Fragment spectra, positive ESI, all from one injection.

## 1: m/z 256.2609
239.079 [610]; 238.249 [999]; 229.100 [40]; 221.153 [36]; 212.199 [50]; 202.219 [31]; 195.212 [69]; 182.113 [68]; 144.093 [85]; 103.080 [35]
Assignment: Tentative composition C16H34NO+. tR 40.3 min.

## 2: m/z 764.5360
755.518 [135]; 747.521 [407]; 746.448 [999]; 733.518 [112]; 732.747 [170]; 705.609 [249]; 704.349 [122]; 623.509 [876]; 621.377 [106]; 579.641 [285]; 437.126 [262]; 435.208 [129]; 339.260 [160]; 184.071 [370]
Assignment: Tentative composition C40H79NO10P+. tR 41.7 min.

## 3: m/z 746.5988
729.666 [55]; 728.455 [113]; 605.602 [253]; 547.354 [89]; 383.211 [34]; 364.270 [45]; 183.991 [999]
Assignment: Tentative composition C42H85NO7P+. A better scan would help confirm this. tR 41.1 min.

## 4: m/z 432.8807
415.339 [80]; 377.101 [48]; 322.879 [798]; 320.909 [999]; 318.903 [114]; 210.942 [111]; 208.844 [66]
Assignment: Reads as inorganic or metal-containing ion. A better scan would help confirm this. tR 39.0 min.

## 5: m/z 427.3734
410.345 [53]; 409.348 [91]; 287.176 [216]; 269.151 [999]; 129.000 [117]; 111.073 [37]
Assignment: Ion formula C26H51O4+; adduct and structure open. A better scan would help confirm this. Much of the strong signal is not assigned to this ion. tR 40.2 min.

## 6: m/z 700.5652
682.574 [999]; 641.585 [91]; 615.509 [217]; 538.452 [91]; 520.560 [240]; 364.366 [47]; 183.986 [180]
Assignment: Tentative composition C40H78NO8+. Much of the strong signal is not assigned to this ion. tR 42.1 min.

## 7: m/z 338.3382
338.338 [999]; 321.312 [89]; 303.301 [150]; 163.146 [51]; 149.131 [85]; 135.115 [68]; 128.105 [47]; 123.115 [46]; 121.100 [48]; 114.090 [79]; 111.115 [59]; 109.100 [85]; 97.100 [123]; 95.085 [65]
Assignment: Tentatively the lipid FA 22:1 amide (C22H43NO, [M+H]+). tR 41.7 min.
Assigned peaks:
  338.338 precursor
  321.312 C22H41O+ loss of NH3
  303.301 C22H39+ loss of H2O + NH3
  163.146 C12H19+ loss of C10H25NO
  149.131 C11H17+ loss of C11H27NO
  135.115 C10H15+
  128.105 C7H14NO+
  123.115 C9H15+
  121.100 C9H13+
  114.090 C6H12NO+
  111.115 C8H15+
  109.100 C8H13+
  97.100 C7H13+
  95.085 C7H11+

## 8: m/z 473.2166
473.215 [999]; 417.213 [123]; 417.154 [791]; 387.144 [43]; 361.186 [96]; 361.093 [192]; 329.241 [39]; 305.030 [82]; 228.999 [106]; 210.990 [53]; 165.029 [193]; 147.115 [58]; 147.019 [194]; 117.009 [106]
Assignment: Neutral losses: C4H8 to 417.154. By mass alone: 147.115 C11H15+. tR 38.6 min.

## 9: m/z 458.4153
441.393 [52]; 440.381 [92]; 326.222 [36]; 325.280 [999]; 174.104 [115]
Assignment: Ion formula C27H56NO4+; adduct and structure open. A better scan would help confirm this. Much of the strong signal is not assigned to this ion. tR 41.7 min.

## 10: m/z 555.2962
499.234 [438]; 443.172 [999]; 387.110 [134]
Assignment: C36H44O3P+; most likely C36H43O3P as [M+H]+. No structure assigned. Likely class: Benzene and substituted derivatives. tR 39.1 min.
Assigned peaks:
  499.234 C32H36O3P+ loss of C4H8
  443.172 C28H28O3P+ loss of C8H16
  387.110 C24H20O3P+ loss of C12H24

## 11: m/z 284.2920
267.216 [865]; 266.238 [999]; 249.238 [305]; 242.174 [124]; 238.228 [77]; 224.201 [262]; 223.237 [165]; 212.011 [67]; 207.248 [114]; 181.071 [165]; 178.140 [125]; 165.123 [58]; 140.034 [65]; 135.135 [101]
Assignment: Tentative composition C18H38NO+. Much of the strong signal is not assigned to this ion. tR 39.6 min.

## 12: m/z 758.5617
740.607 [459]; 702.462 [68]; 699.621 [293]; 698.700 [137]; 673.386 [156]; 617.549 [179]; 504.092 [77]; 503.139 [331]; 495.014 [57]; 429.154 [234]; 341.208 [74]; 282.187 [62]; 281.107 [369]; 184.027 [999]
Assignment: Ion formula C42H81NO8P+; adduct and structure open. tR 40.9 min.

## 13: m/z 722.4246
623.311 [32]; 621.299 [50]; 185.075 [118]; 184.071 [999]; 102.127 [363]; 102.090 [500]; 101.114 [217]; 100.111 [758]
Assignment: By mass alone: 102.127 C6H16N+, 102.090 C5H12NO+, 100.111 C6H14N+. tR 38.1 min.

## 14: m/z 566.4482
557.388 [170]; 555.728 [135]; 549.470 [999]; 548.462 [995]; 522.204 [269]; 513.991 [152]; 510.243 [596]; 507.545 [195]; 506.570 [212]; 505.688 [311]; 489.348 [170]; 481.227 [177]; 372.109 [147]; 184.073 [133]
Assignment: Ion formula C30H65NO6P+; adduct and structure open. A better scan would help confirm this. Much of the strong signal is not assigned to this ion. tR 42.2 min.

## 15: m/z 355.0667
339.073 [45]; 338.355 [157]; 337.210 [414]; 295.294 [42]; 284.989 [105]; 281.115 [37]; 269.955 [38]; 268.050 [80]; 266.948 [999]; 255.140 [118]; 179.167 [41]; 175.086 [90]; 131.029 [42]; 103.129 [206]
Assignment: Reads as siloxane background ion. A better scan would help confirm this. tR 41.4 min.

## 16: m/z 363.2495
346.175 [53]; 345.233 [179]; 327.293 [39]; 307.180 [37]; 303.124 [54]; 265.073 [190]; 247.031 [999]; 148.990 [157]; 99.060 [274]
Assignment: Tentative composition C22H35O4+. Much of the strong signal is not assigned to this ion. tR 41.9 min.

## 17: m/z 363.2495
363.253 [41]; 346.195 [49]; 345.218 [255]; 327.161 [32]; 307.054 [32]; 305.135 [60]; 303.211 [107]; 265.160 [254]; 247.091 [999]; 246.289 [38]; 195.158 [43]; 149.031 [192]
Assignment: Ion formula C22H35O4+; adduct and structure open. A better scan would help confirm this. Much of the strong signal is not assigned to this ion. tR 39.5 min.

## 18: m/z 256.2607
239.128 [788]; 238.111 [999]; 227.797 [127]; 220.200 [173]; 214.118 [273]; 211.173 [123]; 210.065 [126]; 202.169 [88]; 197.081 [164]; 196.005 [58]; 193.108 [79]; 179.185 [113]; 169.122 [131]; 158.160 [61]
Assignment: Ion formula C16H34NO+; adduct and structure open. Possibly formed in the source. Much of the strong signal is not assigned to this ion. tR 39.3 min.

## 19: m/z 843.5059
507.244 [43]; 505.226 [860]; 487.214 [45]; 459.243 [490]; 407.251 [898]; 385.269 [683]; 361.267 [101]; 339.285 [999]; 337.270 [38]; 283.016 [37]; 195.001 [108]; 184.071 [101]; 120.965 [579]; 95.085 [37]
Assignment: C46H77NaO10P+; most likely C46H77O10P as [M+Na]+. No structure assigned. Likely class: Glycerophospholipids. tR 42.4 min.
Assigned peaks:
  507.244 C25H41NaO7P+
  505.226 C25H39NaO7P+
  459.243 C21H41NaO7P+
  385.269 C25H37O3+
  361.267 C21H38NaO3+
  339.285 C21H39O3+
  195.001 C3H9NaO6P+
  184.071 C9H12O4+•

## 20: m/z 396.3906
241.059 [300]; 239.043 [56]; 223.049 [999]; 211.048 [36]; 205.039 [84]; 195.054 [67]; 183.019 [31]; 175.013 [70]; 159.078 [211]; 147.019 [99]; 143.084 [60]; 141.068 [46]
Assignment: By mass alone: 159.078 C11H11O+, 143.084 C11H11+. tR 38.5 min.

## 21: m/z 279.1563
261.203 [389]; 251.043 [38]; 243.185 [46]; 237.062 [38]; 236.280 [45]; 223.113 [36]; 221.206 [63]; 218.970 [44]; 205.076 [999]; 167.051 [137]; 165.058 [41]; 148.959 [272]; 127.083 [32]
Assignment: Ion formula C16H23O4+; adduct and structure open. A better scan would help confirm this. Much of the strong signal is not assigned to this ion. tR 41.6 min.

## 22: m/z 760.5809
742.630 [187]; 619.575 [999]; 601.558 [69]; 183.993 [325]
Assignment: Tentative composition C42H83NO8P+. A better scan would help confirm this. tR 42.4 min.

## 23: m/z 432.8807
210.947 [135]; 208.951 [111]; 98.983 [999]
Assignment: Reads as inorganic or metal-containing ion. tR 40.1 min.

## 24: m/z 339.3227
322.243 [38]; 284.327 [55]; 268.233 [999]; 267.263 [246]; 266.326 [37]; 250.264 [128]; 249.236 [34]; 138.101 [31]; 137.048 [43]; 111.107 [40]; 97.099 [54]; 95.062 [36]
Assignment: Tentative composition C22H43O2+. Much of the strong signal is not assigned to this ion. tR 41.4 min.

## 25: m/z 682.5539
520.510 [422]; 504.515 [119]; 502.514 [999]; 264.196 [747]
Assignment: Ion formula C40H76NO7+; adduct and structure open. A better scan would help confirm this. tR 42.0 min.

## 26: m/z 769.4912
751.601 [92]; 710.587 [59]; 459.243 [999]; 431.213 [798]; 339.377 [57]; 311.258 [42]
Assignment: C40H75NaO10P+; most likely C40H75O10P as [M+Na]+. No structure assigned. Likely class: Glycerophospholipids. tR 42.0 min.
Assigned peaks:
  459.243 C21H41NaO7P+
  431.213 C19H37NaO7P+

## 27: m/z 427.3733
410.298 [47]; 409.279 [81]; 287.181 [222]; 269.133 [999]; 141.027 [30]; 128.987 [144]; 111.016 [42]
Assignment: Ion formula C26H51O4+; adduct and structure open. A better scan would help confirm this. Much of the strong signal is not assigned to this ion. tR 41.3 min.

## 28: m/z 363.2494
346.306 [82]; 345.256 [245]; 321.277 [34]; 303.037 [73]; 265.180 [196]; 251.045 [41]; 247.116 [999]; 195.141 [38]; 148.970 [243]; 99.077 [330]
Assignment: Tentative composition C22H35O4+. Much of the strong signal is not assigned to this ion. tR 40.7 min.

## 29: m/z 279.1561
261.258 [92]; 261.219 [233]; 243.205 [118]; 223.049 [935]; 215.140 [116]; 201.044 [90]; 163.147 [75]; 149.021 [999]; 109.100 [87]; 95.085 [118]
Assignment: C16H23O4+; most likely C16H22O4 as [M+H]+. No structure assigned. tR 39.2 min.

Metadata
Species: Homo sapiens
Instrument: LTQ Orbitrap Velos
Preparation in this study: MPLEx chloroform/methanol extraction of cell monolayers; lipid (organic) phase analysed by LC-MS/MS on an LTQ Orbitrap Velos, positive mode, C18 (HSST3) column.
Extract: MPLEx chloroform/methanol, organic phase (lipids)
Strain: Calu-3
Time: 12 h
Material: cultured lung cells, lipid extract
Treatment: pandemic H1N1 influenza virus (Cal04)
Method: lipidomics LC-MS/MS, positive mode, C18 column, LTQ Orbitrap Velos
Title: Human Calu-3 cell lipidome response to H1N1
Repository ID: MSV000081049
